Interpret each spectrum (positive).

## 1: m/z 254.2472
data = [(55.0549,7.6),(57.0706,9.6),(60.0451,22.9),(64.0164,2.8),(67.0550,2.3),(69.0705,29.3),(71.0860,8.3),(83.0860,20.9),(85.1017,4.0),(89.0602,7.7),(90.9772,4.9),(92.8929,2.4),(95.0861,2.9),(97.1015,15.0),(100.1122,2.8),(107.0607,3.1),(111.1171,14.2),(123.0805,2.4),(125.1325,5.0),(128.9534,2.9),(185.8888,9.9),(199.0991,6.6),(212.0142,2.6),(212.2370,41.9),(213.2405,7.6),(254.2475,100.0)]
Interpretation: Ion C16H32NO+, likely [M+H]+ of C16H31NO; structure open. Estimated probability 0.79. tR 8.2 min.
Assigned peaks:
- 55.0549 C4H7+
- 57.0706 C4H9+
- 60.0451 C2H6NO+
- 67.0550 C5H7+
- 69.0705 C5H9+
- 71.0860 C5H11+
- 83.0860 C6H11+
- 85.1017 C6H13+
- 95.0861 C7H11+
- 97.1015 C7H13+
- 100.1122 C6H14N+
- 111.1171 C8H15+
- 123.0805 C8H11O+
- 125.1325 C9H17+
- 212.2370 C14H30N+ (loss of C2H2O)
- 254.2475 C16H32NO+ precursor

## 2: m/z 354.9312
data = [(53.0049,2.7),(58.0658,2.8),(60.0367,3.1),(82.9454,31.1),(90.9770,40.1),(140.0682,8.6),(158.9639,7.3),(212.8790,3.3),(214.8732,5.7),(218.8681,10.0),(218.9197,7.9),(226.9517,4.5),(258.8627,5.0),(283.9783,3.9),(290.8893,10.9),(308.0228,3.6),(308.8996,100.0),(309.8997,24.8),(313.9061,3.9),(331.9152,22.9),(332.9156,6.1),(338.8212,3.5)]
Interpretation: Reads as inorganic or metal-containing ion. Estimated probability 0.80. tR 8.3 min.

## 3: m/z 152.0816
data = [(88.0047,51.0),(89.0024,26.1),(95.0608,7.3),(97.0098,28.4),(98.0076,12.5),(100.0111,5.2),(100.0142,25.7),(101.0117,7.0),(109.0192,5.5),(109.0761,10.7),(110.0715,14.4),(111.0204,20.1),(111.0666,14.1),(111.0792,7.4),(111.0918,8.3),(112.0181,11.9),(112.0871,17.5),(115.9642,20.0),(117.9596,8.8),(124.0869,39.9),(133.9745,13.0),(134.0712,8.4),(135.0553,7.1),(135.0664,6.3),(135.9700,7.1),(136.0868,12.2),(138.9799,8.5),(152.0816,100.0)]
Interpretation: Composition C7H10N3O+; not identified further. tR 8.3 min.

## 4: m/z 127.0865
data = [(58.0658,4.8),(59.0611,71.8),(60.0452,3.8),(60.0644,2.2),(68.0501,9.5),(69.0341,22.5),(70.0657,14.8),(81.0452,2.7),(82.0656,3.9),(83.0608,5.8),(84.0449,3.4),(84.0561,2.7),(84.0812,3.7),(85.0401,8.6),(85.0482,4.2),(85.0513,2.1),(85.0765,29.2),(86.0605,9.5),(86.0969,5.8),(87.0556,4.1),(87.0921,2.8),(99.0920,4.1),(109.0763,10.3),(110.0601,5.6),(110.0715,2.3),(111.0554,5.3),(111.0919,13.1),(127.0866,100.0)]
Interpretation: Ion C6H11N2O+, likely [M+H]+ of C6H10N2O; structure open. Estimated probability 0.85. tR 8.3 min.
Assigned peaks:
- 58.0658 C3H8N+ (loss of C3H3NO)
- 59.0611 C2H7N2+ (loss of C4H4O)
- 60.0452 C2H6NO+ (loss of C4H5N)
- 68.0501 C4H6N+ (loss of C2H5NO)
- 69.0341 C4H5O+ (loss of C2H6N2)
- 70.0657 C4H8N+ (loss of C2H3NO)
- 82.0656 C5H8N+ (loss of CH3NO)
- 83.0608 C4H7N2+ (loss of C2H4O)
- 84.0449 C4H6NO+ (loss of C2H5N)
- 84.0812 C5H10N+ (loss of HNCO)
- 85.0401 C3H5N2O+ (loss of C3H6)
- 85.0765 C4H9N2+ (loss of C2H2O)
- 86.0605 C4H8NO+ (loss of C2H3N)
- 87.0556 C3H7N2O+ (loss of C3H4)
- 99.0920 C5H11N2+ (loss of CO)
- 109.0763 C6H9N2+ (loss of H2O)
- 110.0601 C6H8NO+ (loss of NH3)
- 111.0554 C5H7N2O+ (loss of CH4)
- 127.0866 C6H11N2O+ precursor

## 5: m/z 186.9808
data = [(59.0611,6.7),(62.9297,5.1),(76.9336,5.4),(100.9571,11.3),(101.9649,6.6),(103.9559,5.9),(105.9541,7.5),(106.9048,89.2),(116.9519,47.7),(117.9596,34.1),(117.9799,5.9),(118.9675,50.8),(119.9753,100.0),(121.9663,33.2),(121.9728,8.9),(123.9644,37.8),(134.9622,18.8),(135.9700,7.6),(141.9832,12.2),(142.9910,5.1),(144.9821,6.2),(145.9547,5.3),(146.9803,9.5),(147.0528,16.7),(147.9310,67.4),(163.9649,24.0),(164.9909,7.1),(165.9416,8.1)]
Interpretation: Reads as inorganic or metal-containing ion. Estimated probability 0.80. tR 8.3 min.

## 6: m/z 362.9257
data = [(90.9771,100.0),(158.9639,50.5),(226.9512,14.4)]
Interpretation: Reads as salt cluster ion (C5H5O10Na6+). Estimated probability 0.94. tR 8.3 min.

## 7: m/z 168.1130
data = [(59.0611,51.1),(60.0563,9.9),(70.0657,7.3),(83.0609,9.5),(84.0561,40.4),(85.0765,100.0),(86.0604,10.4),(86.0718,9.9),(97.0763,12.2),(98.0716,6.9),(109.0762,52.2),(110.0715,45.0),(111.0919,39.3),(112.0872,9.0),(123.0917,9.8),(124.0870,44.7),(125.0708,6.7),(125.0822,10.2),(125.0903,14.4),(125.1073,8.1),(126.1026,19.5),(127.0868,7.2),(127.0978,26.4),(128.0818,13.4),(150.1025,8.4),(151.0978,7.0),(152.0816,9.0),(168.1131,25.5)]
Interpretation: Ion C8H14N3O+, likely [M+H]+ of C8H13N3O; structure open. Estimated probability 0.75. tR 8.3 min.
Assigned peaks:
- 59.0611 C2H7N2+
- 70.0657 C4H8N+ (loss of C4H6N2O)
- 83.0609 C4H7N2+ (loss of C4H7NO)
- 84.0561 C3H6N3+ (loss of C5H8O)
- 85.0765 C4H9N2+ (loss of C4H5NO)
- 86.0718 C3H8N3+ (loss of C5H6O)
- 97.0763 C5H9N2+ (loss of C3H5NO)
- 98.0716 C4H8N3+ (loss of C4H6O)
- 109.0762 C6H9N2+ (loss of C2H5NO)
- 110.0715 C5H8N3+ (loss of C3H6O)
- 111.0919 C6H11N2+ (loss of C2H3NO)
- 112.0872 C5H10N3+ (loss of C3H4O)
- 123.0917 C7H11N2+ (loss of CH3NO)
- 124.0870 C6H10N3+ (loss of C2H4O)
- 125.0708 C6H9N2O+ (loss of C2H5N)
- 125.1073 C7H13N2+ (loss of HNCO)
- 126.1026 C6H12N3+ (loss of C2H2O)
- 127.0868 C6H11N2O+ (loss of C2H3N)
- 128.0818 C5H10N3O+ (loss of C3H4)
- 150.1025 C8H12N3+ (loss of H2O)
- 152.0816 C7H10N3O+ (loss of CH4)
- 168.1131 C8H14N3O+ precursor

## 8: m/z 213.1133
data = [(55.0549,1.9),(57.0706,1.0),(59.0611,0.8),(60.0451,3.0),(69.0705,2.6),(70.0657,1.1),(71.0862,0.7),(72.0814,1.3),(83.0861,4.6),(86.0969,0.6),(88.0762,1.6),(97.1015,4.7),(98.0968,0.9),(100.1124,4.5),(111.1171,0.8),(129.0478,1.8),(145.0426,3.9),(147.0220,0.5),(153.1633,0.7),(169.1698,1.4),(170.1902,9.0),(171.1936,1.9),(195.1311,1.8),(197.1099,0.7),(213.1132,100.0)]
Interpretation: Ion formula probably C12H13N4+. Another ion of the same compound would help confirm this. tR 8.3 min.

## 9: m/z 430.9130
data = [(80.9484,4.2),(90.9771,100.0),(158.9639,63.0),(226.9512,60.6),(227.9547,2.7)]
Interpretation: Reads as salt cluster ion (C6H6O12Na7+). Estimated probability 0.84. tR 8.3 min.

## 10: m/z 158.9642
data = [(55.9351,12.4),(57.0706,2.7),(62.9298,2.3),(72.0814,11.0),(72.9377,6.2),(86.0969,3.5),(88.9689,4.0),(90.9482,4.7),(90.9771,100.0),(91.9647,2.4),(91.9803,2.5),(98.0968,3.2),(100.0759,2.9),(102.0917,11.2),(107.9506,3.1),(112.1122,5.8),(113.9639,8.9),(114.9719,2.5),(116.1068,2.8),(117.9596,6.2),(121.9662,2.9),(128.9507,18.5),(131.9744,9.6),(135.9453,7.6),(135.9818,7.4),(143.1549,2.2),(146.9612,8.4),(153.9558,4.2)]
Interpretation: Reads as inorganic or metal-containing ion. Estimated probability 0.80. tR 8.3 min.

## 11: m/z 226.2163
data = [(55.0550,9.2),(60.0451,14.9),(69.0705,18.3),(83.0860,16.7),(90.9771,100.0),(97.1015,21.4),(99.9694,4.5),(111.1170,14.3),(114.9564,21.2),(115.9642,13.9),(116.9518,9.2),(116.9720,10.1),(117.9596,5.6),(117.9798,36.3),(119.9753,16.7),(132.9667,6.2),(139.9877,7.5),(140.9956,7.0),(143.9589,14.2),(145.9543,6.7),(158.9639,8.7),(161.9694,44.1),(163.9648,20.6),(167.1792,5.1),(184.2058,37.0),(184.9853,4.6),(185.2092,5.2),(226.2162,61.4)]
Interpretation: Reads as inorganic or metal-containing ion. This scan alone may not settle the call. Estimated probability 0.78. tR 8.3 min.

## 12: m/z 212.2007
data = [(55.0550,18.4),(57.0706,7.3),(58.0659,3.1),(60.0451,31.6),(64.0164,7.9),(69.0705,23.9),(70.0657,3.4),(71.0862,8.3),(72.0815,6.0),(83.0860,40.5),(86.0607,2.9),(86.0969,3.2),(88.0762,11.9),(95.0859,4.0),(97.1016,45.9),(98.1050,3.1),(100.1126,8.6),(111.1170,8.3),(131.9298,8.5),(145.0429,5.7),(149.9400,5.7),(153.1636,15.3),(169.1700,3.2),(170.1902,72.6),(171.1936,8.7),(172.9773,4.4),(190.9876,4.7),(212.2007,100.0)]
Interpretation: Ion C13H26NO+, likely [M+H]+ of C13H25NO; structure open. Estimated probability 0.85. tR 8.3 min.
Assigned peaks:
- 55.0550 C4H7+
- 57.0706 C4H9+
- 58.0659 C3H8N+
- 60.0451 C2H6NO+
- 69.0705 C5H9+
- 70.0657 C4H8N+
- 71.0862 C5H11+
- 72.0815 C4H10N+
- 83.0860 C6H11+
- 86.0607 C4H8NO+
- 86.0969 C5H12N+
- 88.0762 C4H10NO+
- 95.0859 C7H11+
- 97.1016 C7H13+
- 100.1126 C6H14N+
- 111.1170 C8H15+
- 153.1636 C11H21+ (loss of C2H5NO)
- 170.1902 C11H24N+ (loss of C2H2O)
- 212.2007 C13H26NO+ precursor

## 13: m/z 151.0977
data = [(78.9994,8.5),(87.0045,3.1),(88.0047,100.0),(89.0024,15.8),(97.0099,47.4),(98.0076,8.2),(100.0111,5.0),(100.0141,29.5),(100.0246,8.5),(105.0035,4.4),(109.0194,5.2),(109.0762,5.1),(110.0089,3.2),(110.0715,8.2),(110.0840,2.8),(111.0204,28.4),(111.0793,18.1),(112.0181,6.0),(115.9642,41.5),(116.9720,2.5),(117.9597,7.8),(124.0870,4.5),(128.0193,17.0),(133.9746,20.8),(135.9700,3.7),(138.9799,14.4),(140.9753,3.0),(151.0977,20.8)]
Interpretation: Composition C7H11N4+; not identified further. This scan alone may not settle the call. Some main peaks are unassigned, so the spectrum may be mixed. tR 8.3 min.

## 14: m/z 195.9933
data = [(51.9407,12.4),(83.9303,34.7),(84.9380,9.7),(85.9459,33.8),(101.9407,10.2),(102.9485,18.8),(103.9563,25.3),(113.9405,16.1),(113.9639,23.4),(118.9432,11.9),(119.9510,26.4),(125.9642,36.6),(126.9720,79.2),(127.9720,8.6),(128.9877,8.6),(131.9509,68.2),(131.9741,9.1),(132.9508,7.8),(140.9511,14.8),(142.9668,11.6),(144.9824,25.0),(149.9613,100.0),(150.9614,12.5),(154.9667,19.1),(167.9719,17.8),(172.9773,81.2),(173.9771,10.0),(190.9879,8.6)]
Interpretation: Reads as inorganic or metal-containing ion. Estimated probability 0.80. tR 8.3 min.

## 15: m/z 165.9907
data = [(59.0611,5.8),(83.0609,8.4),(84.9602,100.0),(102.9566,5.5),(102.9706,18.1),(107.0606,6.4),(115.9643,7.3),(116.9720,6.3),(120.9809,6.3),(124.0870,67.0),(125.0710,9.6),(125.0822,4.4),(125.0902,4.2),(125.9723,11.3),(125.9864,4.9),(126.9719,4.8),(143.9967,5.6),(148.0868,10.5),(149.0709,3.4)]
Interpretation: Reads as inorganic or metal-containing ion. This scan alone may not settle the call. Estimated probability 0.78. tR 8.3 min.

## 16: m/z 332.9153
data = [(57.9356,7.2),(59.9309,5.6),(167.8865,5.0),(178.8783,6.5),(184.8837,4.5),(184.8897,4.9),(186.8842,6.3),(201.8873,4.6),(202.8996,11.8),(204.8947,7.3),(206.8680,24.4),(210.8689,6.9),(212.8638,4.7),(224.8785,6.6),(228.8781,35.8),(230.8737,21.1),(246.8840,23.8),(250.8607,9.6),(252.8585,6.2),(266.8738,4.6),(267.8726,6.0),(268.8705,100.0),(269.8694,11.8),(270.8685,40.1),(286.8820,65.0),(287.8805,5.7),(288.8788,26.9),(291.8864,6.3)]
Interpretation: Reads as inorganic or metal-containing ion. Estimated probability 0.80. tR 8.3 min.

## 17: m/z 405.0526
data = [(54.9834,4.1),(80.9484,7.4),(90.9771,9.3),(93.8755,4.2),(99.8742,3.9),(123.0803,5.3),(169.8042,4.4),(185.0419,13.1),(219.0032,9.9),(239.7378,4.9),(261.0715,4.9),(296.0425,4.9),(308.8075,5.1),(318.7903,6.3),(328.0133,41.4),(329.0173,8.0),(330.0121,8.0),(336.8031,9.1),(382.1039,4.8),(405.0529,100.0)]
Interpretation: Neutral losses: C12H20O10 to 80.9484. Fragments with one fitting formula: 123.0803 C8H11O+. No confident formula. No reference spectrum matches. tR 8.4 min.

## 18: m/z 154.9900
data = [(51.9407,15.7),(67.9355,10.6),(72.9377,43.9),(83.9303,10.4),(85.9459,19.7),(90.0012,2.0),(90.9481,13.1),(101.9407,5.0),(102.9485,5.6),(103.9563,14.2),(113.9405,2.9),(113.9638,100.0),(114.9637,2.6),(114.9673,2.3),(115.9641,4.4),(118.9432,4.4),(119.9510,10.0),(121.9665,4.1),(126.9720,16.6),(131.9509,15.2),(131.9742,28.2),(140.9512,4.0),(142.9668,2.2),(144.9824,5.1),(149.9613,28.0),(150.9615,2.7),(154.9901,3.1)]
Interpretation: Reads as inorganic or metal-containing ion. Estimated probability 0.80. tR 8.4 min.

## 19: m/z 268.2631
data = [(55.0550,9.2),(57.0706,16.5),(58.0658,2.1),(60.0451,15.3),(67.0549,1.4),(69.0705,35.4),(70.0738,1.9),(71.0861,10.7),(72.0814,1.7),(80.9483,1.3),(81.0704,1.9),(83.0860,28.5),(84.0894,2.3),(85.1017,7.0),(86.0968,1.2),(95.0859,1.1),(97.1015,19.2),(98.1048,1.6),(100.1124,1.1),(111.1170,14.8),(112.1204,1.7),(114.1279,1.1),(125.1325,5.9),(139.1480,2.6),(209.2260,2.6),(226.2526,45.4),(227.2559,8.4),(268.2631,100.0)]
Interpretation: Ion formula probably C17H34NO+. Estimated probability 0.88. tR 8.4 min.
Assigned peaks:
- 55.0550 C4H7+
- 57.0706 C4H9+
- 58.0658 C3H8N+
- 60.0451 C2H6NO+
- 69.0705 C5H9+
- 71.0861 C5H11+
- 81.0704 C6H9+
- 83.0860 C6H11+
- 85.1017 C6H13+
- 97.1015 C7H13+
- 111.1170 C8H15+
- 125.1325 C9H17+
- 139.1480 C10H19+
- 209.2260 C15H29+ (loss of C2H5NO)
- 226.2526 C15H32N+ (loss of C2H2O)
- 268.2631 C17H34NO+ precursor

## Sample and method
Organism: Homo sapiens
Mass spectrometer: Q Exactive
Study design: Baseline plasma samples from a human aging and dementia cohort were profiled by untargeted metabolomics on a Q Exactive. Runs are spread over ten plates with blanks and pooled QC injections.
Sample: material: blood plasma
Study: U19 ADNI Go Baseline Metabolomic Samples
